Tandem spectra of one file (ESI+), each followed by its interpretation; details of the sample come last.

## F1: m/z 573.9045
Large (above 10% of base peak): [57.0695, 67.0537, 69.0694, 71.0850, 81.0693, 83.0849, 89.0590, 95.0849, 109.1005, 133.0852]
Fragments with one fitting formula: 133.0852 C6H13O3+, 109.1005 C8H13+, 95.0849 C7H11+, 89.0590 C4H9O2+, 83.0849 C6H11+, 81.0693 C6H9+, 71.0850 C5H11+, 69.0694 C5H9+, 67.0537 C5H7+, 57.0695 C4H9+. Commonly read as 133.0852 (polyethylene glycol unit), 89.0590 (polyethylene glycol unit), though other structures fit. No confident formula. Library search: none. Observed at 15.1 min.

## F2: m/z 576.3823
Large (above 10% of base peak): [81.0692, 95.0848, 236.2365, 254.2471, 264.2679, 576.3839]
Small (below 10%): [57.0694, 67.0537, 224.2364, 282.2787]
Fragments with one fitting formula: 95.0848 C7H11+, 81.0692 C6H9+, 67.0537 C5H7+, 57.0694 C4H9+. No confident formula. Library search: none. Observed at 15.1 min.

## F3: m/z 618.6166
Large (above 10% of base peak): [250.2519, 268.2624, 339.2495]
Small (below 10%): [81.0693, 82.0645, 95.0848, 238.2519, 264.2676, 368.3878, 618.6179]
Tentative composition C41H80NO2+. This scan alone may not settle the call. (p = 0.71). Observed at 15.1 min.
Peak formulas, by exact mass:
- m/z 238.2519 C16H32N+
- m/z 250.2519 C17H32N+
- m/z 264.2676 C18H34N+
- m/z 268.2624 C17H34NO+
- m/z 618.6179 C41H80NO2+ precursor

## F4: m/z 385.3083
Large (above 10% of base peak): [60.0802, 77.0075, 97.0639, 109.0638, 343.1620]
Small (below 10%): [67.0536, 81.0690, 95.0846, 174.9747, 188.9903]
Fragments with one fitting formula: 109.0638 C7H9O+, 97.0639 C6H9O+, 95.0846 C7H11+, 81.0690 C6H9+, 67.0536 C5H7+, 60.0802 C3H10N+. No confident formula. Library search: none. Observed at 15.1 min.

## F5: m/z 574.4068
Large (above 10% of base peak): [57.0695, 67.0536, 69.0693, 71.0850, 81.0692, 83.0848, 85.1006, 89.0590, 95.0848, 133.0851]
Fragments with one fitting formula: 133.0851 C6H13O3+, 95.0848 C7H11+, 89.0590 C4H9O2+, 85.1006 C6H13+, 83.0848 C6H11+, 81.0692 C6H9+, 71.0850 C5H11+, 69.0693 C5H9+, 67.0536 C5H7+, 57.0695 C4H9+. Commonly read as 133.0851 (polyethylene glycol unit), 89.0590 (polyethylene glycol unit), though other structures fit. No confident formula. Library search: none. Observed at 15.1 min.

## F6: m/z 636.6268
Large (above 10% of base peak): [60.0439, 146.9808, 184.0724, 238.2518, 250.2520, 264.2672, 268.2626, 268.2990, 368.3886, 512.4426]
C41H82NO3+; most likely C41H81NO3 as [M+H]+. No structure assigned. (p = 0.97). Observed at 15.2 min.
Peak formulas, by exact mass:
- m/z 60.0439 C2H6NO+
- m/z 238.2518 C16H32N+
- m/z 250.2520 C17H32N+
- m/z 264.2672 C18H34N+
- m/z 268.2626 C17H34NO+
- m/z 268.2990 C18H38N+

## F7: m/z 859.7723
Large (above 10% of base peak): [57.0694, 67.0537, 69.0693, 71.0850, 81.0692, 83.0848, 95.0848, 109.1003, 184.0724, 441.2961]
Fragments with one fitting formula: 109.1003 C8H13+, 95.0848 C7H11+, 83.0848 C6H11+, 81.0692 C6H9+, 71.0850 C5H11+, 69.0693 C5H9+, 67.0537 C5H7+, 57.0694 C4H9+. No confident formula. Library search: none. Observed at 15.2 min.

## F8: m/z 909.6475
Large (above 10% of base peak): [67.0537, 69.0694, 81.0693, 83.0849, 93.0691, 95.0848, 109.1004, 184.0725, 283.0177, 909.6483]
C46H94NaO15+; most likely C46H94O15 as [M+Na]+. No structure assigned. This ion alone may not settle the call. (p = 0.88). Observed at 15.3 min.
Peak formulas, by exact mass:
- m/z 67.0537 C5H7+
- m/z 69.0694 C5H9+
- m/z 81.0693 C6H9+
- m/z 83.0849 C6H11+
- m/z 93.0691 C7H9+
- m/z 95.0848 C7H11+
- m/z 109.1004 C8H13+
- m/z 184.0725 C9H12O4+•
- m/z 909.6483 C46H94NaO15+ precursor

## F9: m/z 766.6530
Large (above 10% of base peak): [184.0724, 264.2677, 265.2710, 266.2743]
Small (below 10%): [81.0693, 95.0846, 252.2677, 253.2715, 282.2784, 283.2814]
Tentative composition C46H88NO7+. Much of the strong signal is not assigned to this ion. Observed at 15.3 min.

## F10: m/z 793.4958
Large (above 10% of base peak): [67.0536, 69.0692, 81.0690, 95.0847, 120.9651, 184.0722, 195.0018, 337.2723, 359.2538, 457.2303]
Fragments with one fitting formula: 95.0847 C7H11+, 81.0690 C6H9+, 69.0692 C5H9+, 67.0536 C5H7+. No confident formula. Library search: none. Observed at 15.4 min.

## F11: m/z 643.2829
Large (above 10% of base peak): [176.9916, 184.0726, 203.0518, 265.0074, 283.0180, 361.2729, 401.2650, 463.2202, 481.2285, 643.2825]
Precursor loses C6H10O5 to 481.2285. No confident formula. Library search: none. Observed at 15.4 min.

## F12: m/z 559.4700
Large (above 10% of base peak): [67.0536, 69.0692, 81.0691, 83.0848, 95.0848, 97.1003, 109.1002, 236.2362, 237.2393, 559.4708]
Tentative composition C36H63O4+. (p = 0.82). Observed at 15.4 min.
Peak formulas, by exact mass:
- m/z 67.0536 C5H7+
- m/z 69.0692 C5H9+
- m/z 81.0691 C6H9+
- m/z 83.0848 C6H11+
- m/z 95.0848 C7H11+
- m/z 97.1003 C7H13+
- m/z 109.1002 C8H13+
- m/z 559.4708 C36H63O4+ precursor

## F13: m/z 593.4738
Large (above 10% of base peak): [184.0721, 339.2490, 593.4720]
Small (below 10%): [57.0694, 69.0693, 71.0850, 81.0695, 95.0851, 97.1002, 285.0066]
Fragments with one fitting formula: 97.1002 C7H13+, 95.0851 C7H11+, 81.0695 C6H9+, 71.0850 C5H11+, 69.0693 C5H9+, 57.0694 C4H9+. No confident formula. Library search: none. Observed at 15.4 min.

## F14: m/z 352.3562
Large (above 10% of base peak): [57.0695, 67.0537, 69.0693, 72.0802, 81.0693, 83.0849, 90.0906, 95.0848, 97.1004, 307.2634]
C23H46NO+; most likely C23H45NO as [M+H]+. No structure assigned. (p = 0.79). Observed at 15.4 min.
Peak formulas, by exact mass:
- m/z 57.0695 C4H9+
- m/z 67.0537 C5H7+
- m/z 69.0693 C5H9+
- m/z 72.0802 C4H10N+
- m/z 81.0693 C6H9+
- m/z 83.0849 C6H11+
- m/z 90.0906 C4H12NO+
- m/z 95.0848 C7H11+
- m/z 97.1004 C7H13+

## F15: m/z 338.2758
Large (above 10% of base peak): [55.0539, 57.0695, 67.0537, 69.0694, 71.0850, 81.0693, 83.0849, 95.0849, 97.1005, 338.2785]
A weak lead: MG 18:2, C21H38O4, [M+H-H2O]+. What was isolated is the M+1 isotope of that ion. (p = 0.64). Observed at 15.4 min.

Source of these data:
Organism: Homo sapiens
Instrument: Orbitrap Fusion Lumos
Study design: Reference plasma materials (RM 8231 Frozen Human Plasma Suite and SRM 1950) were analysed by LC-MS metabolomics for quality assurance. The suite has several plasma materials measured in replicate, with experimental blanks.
Method: C18 HSS T3, positive mode
Extract: cold ethanol protein precipitation
Material: plasma (NIST RM 8231 suite)
Group: suite 1 material C
Title: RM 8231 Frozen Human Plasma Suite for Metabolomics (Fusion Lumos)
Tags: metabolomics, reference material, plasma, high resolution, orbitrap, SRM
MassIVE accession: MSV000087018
